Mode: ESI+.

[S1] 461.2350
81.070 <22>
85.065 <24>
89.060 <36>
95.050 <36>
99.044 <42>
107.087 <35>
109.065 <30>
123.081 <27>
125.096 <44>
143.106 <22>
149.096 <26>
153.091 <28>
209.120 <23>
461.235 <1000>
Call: C20H38NaO10+; most likely C20H38O10 as [M+Na]+. No structure assigned. This ion alone may not settle the call. (p = 0.75). tR 3.1 min.
Assigned peaks: 81.070 = C6H9+; 85.065 = C5H9O+; 89.060 = C4H9O2+; 95.050 = C6H7O+; 99.044 = C5H7O2+; 109.065 = C7H9O+; 143.106 = C8H15O2+; 149.096 = C10H13O+; 153.091 = C9H13O2+; 461.235 = precursor

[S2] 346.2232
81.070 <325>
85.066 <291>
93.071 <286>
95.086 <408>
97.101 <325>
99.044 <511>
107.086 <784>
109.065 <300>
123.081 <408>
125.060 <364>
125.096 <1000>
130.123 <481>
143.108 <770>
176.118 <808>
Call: Ion formula probably C17H32NO6+. (p = 0.74). tR 3.1 min.
Assigned peaks: 81.070 = C6H9+; 95.086 = C7H11+; 97.101 = C7H13+; 99.044 = C5H7O2+; 107.086 = C8H11+; 109.065 = C7H9O+; 125.060 = C7H9O2+

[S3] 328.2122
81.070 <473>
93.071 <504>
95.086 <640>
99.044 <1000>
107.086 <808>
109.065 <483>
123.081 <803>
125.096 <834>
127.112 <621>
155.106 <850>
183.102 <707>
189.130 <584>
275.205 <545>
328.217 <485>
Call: Ion formula probably C17H30NO5+. May be an in-source fragment. (p = 0.73). tR 3.1 min.
Assigned peaks: 81.070 = C6H9+; 95.086 = C7H11+; 99.044 = C5H7O2+; 107.086 = C8H11+; 109.065 = C7H9O+; 127.112 = C8H15O+; 155.106 = C9H15O2+ (C8H15NO3 lost); 183.102 = C10H15O3+ (C7H15NO2 lost)

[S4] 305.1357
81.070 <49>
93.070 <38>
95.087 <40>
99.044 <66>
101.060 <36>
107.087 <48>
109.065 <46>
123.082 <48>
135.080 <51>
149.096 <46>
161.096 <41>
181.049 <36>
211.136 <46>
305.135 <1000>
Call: C15H22NaO5+; most likely C15H22O5 as [M+Na]+. No structure assigned. A better scan would help confirm this. (p = 0.88). tR 3.1 min.
Assigned peaks: 81.070 = C6H9+; 93.070 = C7H9+; 99.044 = C5H7O2+; 101.060 = C5H9O2+; 109.065 = C7H9O+ (C8H13NaO4 lost); 135.080 = C9H11O+ (C6H11NaO4 lost); 149.096 = C10H13O+ (C5H9NaO4 lost); 161.096 = C11H13O+ (C4H9NaO4 lost); 181.049 = C9H9O4+ (C6H13NaO lost); 305.135 = precursor

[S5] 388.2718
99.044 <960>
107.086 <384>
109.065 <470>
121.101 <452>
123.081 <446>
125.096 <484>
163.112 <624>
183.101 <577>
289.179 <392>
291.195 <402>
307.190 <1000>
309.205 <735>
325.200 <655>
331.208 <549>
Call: Small ions: 121.101 C9H13+, 109.065 C7H9O+, 107.086 C8H11+, 99.044 C5H7O2+. tR 3.1 min.

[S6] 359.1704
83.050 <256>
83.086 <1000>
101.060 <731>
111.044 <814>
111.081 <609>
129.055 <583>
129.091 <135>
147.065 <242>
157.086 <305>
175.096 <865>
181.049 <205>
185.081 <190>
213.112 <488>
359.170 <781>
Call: Ion formula probably C17H27O8+. A better scan would help confirm this. (p = 0.75). tR 3.1 min.
Assigned peaks: 83.050 = C5H7O+; 83.086 = C6H11+; 101.060 = C5H9O2+; 111.044 = C6H7O2+; 111.081 = C7H11O+; 129.055 = C6H9O3+; 129.091 = C7H13O2+; 147.065 = C6H11O4+; 157.086 = C8H13O3+; 175.096 = C8H15O4+ (C9H12O4 lost); 181.049 = C9H9O4+ (C8H18O4 lost); 185.081 = C9H13O4+ (C8H14O4 lost); 213.112 = C11H17O4+ (C6H10O4 lost); 359.170 = precursor

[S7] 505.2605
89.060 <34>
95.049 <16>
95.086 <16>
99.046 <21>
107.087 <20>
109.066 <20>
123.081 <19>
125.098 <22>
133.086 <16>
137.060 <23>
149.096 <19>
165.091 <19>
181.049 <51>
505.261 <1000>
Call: Ion formula probably C22H42NaO11+. This ion alone may not settle the call. tR 3.2 min.

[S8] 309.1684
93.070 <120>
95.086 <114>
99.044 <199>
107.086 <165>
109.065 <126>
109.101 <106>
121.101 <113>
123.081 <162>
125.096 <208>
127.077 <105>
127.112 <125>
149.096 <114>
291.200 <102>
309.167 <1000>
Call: Ranked ion formulas (unconfirmed): C17H25O5+ (score 0.30, explains 86%). Small ions: 127.112 C8H15O+, 121.101 C9H13+, 109.101 C8H13+, 109.065 C7H9O+, 107.086 C8H11+, 99.044 C5H7O2+, 95.086 C7H11+, 93.070 C7H9+. tR 3.2 min.

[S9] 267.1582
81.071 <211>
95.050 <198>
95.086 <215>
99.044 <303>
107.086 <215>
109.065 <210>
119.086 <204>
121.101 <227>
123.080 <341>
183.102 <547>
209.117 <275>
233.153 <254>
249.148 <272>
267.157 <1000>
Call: Ranked ion formulas (unconfirmed): C15H23O4+ (score 0.89, explains 95%). If C15H23O4+: fragments: 249.148 C15H21O3+, 209.117 C12H17O3+, 183.102 C10H15O3+, 121.101 C9H13+, 119.086 C9H11+, 109.065 C7H9O+, 107.086 C8H11+, 99.044 C5H7O2+, 95.086 C7H11+, 95.050 C6H7O+. Neutral losses: H2O to 249.148, C6H10O4 to 121.101. tR 3.2 min.

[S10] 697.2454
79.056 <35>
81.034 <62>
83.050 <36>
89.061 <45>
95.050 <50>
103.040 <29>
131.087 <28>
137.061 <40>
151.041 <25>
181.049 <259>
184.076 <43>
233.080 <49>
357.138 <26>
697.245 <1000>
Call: Tentatively COc1cc(CC(CO)C(CO)Cc2ccc(OC3OC(COC(=O)c4ccc(O)c(OC)c4)C(O)C(O)C3O)c(OC)c2)ccc1O or a related isomer (C34H42O14, [M+Na]+). This ion alone may not settle the call. (p = 0.52). tR 3.2 min.
Assigned peaks: 81.034 = C5H5O+; 95.050 = C6H7O+; 181.049 = C9H9O4+; 233.080 = C13H13O4+; 357.138 = C13H25O11+; 697.245 = precursor

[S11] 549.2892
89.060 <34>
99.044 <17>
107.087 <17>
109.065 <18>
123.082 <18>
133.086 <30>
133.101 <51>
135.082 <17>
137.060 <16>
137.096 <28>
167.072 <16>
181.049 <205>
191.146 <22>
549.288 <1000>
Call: C24H46NaO12+; most likely C24H46O12 as [M+Na]+. No structure assigned. This ion alone may not settle the call. (p = 0.83). tR 3.2 min.
Assigned peaks: 89.060 = C4H9O2+; 99.044 = C5H7O2+; 109.065 = C7H9O+; 133.086 = C6H13O3+; 133.101 = C10H13+; 137.060 = C8H9O2+; 137.096 = C9H13O+; 181.049 = C9H9O4+; 549.288 = precursor

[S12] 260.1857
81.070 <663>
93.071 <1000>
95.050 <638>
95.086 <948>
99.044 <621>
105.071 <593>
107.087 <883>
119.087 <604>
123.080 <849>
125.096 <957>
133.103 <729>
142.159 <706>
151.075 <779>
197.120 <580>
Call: Ion formula C13H26NO4+; adduct and structure open. A better scan would help confirm this. tR 3.2 min.

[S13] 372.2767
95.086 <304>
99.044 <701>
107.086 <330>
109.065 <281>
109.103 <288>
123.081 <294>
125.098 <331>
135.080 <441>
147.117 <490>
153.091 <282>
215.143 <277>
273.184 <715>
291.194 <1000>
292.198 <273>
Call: Small ions: 147.117 C11H15+, 135.080 C9H11O+, 109.065 C7H9O+, 107.086 C8H11+, 99.044 C5H7O2+, 95.086 C7H11+. tR 3.2 min.

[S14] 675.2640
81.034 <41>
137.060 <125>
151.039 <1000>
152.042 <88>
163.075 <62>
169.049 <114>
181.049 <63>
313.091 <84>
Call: Tentatively COc1cc(CC(CO)C(CO)Cc2ccc(OC3OC(COC(=O)c4ccc(O)c(OC)c4)C(O)C(O)C3O)c(OC)c2)ccc1O or a related isomer (C34H42O14, [M+H]+). (p = 0.52). tR 3.2 min.
Ranked candidates for C34H42O14 [M+H]+: COc1cc(CC(CO)C(CO)Cc2ccc(OC3OC(COC(=O)c4ccc(O)c(OC)c4)C(O)C(O)C3O)c(OC)c2)ccc1O 0.41; none of these 0.59
Assigned peaks: 81.034 = C5H5O+; 137.060 = C8H9O2+; 151.039 = C8H7O3+; 163.075 = C10H11O2+; 169.049 = C8H9O4+; 181.049 = C9H9O4+; 313.091 = C14H17O8+

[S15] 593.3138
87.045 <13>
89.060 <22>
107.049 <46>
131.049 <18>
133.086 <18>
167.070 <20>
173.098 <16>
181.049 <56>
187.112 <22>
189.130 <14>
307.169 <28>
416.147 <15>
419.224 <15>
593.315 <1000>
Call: C26H50NaO13+; most likely C26H50O13 as [M+Na]+. No structure assigned. This ion alone may not settle the call. (p = 0.76). tR 3.2 min.
Assigned peaks: 87.045 = C4H7O2+; 89.060 = C4H9O2+; 107.049 = C7H7O+; 131.049 = C9H7O+; 133.086 = C6H13O3+; 167.070 = C9H11O3+; 181.049 = C9H9O4+; 187.112 = C13H15O+; 307.169 = C21H23O2+; 419.224 = C18H36NaO9+ (C8H14O4 lost); 593.315 = precursor

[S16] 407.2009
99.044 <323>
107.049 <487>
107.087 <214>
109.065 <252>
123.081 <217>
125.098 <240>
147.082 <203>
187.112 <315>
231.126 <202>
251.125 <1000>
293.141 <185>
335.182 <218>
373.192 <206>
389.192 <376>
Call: Neutral losses: H2O to 389.192. Small ions: 109.065 C7H9O+, 107.049 C7H7O+, 99.044 C5H7O2+. tR 3.3 min.

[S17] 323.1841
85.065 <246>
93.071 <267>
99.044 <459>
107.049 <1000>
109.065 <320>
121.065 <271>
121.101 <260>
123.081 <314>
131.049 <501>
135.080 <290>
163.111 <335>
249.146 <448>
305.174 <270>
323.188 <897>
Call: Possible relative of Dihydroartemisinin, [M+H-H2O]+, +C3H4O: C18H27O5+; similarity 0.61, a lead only. Ranked ion formulas (unconfirmed): C18H27O5+ (score 0.74, explains 85%). If C18H27O5+: fragments: 305.174 C18H25O4+, 163.111 C11H15O+, 135.080 C9H11O+, 131.049 C9H7O+, 121.101 C9H13+, 121.065 C8H9O+, 109.065 C7H9O+, 107.049 C7H7O+, 99.044 C5H7O2+, 85.065 C5H9O+. Neutral losses: H2O to 305.174. tR 3.3 min.

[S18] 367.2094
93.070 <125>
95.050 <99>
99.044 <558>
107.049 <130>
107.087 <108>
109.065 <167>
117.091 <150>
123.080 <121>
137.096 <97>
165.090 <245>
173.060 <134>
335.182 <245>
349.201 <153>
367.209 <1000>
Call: Small ions: 117.091 C6H13O2+, 109.065 C7H9O+, 107.049 C7H7O+, 99.044 C5H7O2+, 95.050 C6H7O+, 93.070 C7H9+. tR 3.3 min.

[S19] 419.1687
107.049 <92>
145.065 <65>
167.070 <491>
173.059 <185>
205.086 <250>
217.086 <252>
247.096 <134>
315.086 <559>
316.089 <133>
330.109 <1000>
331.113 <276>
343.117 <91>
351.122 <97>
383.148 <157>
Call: [M+H]+ of C22H26O8; probably syringaresinol, COc1cc(C2OCC3C(c4cc(OC)c(O)c(OC)c4)OCC23)cc(OC)c1O or a near isomer. (p = 0.80). tR 3.3 min.
Ranked candidates for C22H26O8 [M+H]+: syringaresinol, COc1cc(C2OCC3C(c4cc(OC)c(O)c(OC)c4)OCC23)cc(OC)c1O 0.34; none of these 0.66
Assigned peaks: 107.049 = C7H7O+; 145.065 = C10H9O+; 167.070 = C9H11O3+; 173.059 = C11H9O2+; 205.086 = C12H13O3+; 217.086 = C13H13O3+; 247.096 = C14H15O4+ (C8H12O4 lost); 315.086 = C17H15O6+ (C5H12O2 lost); 330.109 = C18H18O6+•; 343.117 = C19H19O6+ (C3H8O2 lost); 351.122 = C21H19O5+ (CH8O3 lost); 383.148 = C22H23O6+ (2 H2O lost)

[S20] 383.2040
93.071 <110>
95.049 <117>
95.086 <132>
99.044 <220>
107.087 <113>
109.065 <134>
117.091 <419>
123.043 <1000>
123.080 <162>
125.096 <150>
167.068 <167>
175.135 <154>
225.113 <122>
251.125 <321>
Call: Small ions: 117.091 C6H13O2+, 109.065 C7H9O+, 99.044 C5H7O2+, 95.086 C7H11+, 95.049 C6H7O+. tR 3.3 min.

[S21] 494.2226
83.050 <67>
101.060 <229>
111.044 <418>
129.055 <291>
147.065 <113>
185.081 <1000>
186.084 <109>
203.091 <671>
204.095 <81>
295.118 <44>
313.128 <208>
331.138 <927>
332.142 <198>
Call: Tentatively O=C(O)CCCCC(=O)OCC(COC(=O)CCCCC(=O)O)OC(=O)CCCCC(=O)O (C21H32O12, [M+NH4]+). (p = 0.70). tR 3.3 min.
Ranked candidates for C21H32O12 [M+NH4]+: O=C(O)CCCCC(=O)OCC(COC(=O)CCCCC(=O)O)OC(=O)CCCCC(=O)O 0.70; none of these 0.30
Assigned peaks: 83.050 = C5H7O+; 101.060 = C5H9O2+; 111.044 = C6H7O2+; 129.055 = C6H9O3+; 147.065 = C6H11O4+; 185.081 = C9H13O4+; 203.091 = C9H15O5+; 313.128 = C15H21O7+ (C6H15NO5 lost); 331.138 = C15H23O8+ (C6H13NO4 lost)

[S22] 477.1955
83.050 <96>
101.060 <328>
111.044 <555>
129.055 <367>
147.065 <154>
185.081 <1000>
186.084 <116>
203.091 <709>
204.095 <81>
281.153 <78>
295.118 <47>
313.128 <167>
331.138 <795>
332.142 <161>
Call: Tentatively O=C(O)CCCCC(=O)OCC(COC(=O)CCCCC(=O)O)OC(=O)CCCCC(=O)O (C21H32O12, [M+H]+). (p = 0.69). tR 3.3 min.
Ranked candidates for C21H32O12 [M+H]+: O=C(O)CCCCC(=O)OCC(COC(=O)CCCCC(=O)O)OC(=O)CCCCC(=O)O 0.69; none of these 0.31
Assigned peaks: 83.050 = C5H7O+; 101.060 = C5H9O2+; 111.044 = C6H7O2+; 129.055 = C6H9O3+; 147.065 = C6H11O4+; 185.081 = C9H13O4+; 203.091 = C9H15O5+; 281.153 = C19H21O2+ (C2H12O10 lost); 295.118 = C15H19O6+ (C6H14O6 lost); 313.128 = C15H21O7+ (C6H12O5 lost); 331.138 = C15H23O8+ (C6H10O4 lost)

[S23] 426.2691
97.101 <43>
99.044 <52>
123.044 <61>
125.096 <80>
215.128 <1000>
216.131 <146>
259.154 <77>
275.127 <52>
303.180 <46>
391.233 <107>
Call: Ion formula probably C19H40NO9+. (p = 0.77). tR 3.3 min.
Assigned peaks: 97.101 = C7H13+; 99.044 = C5H7O2+; 123.044 = C7H7O2+; 215.128 = C11H19O4+; 391.233 = C19H35O8+ (H2O + NH3 lost)

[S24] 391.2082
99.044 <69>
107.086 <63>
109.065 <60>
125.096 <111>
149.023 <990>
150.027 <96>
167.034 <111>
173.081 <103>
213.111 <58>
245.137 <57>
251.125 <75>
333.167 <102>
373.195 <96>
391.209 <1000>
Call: Ion formula probably C20H32NaO6+. A better scan would help confirm this. (p = 0.73). tR 3.3 min.
Assigned peaks: 99.044 = C5H7O2+; 107.086 = C8H11+; 109.065 = C7H9O+; 149.023 = C8H5O3+; 167.034 = C8H7O4+; 173.081 = C8H13O4+; 213.111 = C11H17O4+ (C9H15NaO2 lost); 245.137 = C10H22NaO5+ (C10H10O lost); 251.125 = C12H20NaO4+ (C8H12O2 lost); 333.167 = C17H26NaO5+ (C3H6O lost); 391.209 = precursor

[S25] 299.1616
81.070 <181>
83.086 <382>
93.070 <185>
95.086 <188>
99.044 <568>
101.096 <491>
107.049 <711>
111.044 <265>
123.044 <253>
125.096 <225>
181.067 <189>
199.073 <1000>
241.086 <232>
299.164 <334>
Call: Tentatively Bis(2-butoxyethyl) hydrogen phosphate, CCCCOCCOP(=O)(O)OCCOCCCC (C12H27O6P, [M+H]+). (p = 0.58). tR 3.3 min.
Ranked candidates for C12H27O6P [M+H]+: Bis(2-butoxyethyl) hydrogen phosphate, CCCCOCCOP(=O)(O)OCCOCCCC 0.58; none of these 0.42
Assigned peaks: 81.070 = C6H9+; 83.086 = C6H11+; 93.070 = C7H9+; 95.086 = C7H11+; 99.044 = C5H7O2+; 101.096 = C6H13O+ (C6H15O5P lost); 107.049 = C7H7O+ (C5H21O5P lost); 111.044 = C6H7O2+ (C6H21O4P lost); 123.044 = C7H7O2+ (C5H21O4P lost); 199.073 = C6H16O5P+ (C6H12O lost); 299.164 = precursor

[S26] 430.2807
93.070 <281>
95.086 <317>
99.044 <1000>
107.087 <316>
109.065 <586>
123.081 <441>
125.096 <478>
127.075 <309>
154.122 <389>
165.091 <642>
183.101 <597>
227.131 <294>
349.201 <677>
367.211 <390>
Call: Ion formula probably C22H40NO7+. A better scan would help confirm this. (p = 0.87). tR 3.4 min.
Assigned peaks: 93.070 = C7H9+; 95.086 = C7H11+; 99.044 = C5H7O2+; 109.065 = C7H9O+; 127.075 = C7H11O2+; 154.122 = C9H16NO+; 165.091 = C10H13O2+; 183.101 = C10H15O3+; 227.131 = C15H17NO+•; 349.201 = C20H29O5+ (C2H11NO2 lost); 367.211 = C20H31O6+ (C2H9NO lost)

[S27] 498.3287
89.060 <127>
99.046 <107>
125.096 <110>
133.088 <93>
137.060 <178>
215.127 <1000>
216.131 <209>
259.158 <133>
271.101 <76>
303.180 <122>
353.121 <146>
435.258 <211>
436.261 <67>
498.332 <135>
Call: Ion formula probably C23H48NO10+. (p = 0.58). tR 3.4 min.
Assigned peaks: 89.060 = C4H9O2+; 137.060 = C8H9O2+; 215.127 = C11H19O4+; 435.258 = C21H39O9+ (C2H9NO lost); 498.332 = precursor

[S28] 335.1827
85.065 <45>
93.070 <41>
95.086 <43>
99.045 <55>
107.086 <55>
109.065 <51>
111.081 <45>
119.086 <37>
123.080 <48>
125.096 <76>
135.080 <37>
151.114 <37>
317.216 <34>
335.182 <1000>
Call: C17H28NaO5+; most likely C17H28O5 as [M+Na]+. No structure assigned. A better scan would help confirm this. (p = 0.75). tR 3.4 min.
Assigned peaks: 85.065 = C5H9O+; 93.070 = C7H9+; 95.086 = C7H11+; 107.086 = C8H11+; 109.065 = C7H9O+; 111.081 = C7H11O+; 119.086 = C9H11+; 135.080 = C9H11O+; 335.182 = precursor

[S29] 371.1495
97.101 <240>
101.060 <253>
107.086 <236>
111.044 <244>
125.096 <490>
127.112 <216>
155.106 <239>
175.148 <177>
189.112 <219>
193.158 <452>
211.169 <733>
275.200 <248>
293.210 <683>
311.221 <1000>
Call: Ion formula probably C21H23O6+. A better scan would help confirm this. tR 3.4 min.

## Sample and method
Listed for the study as a whole: Homo sapiens, environmental samples
Instrument: Orbitrap (Q-Exactive)
Preparation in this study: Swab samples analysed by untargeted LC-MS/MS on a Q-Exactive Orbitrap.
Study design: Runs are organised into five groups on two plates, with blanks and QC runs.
Material: swab
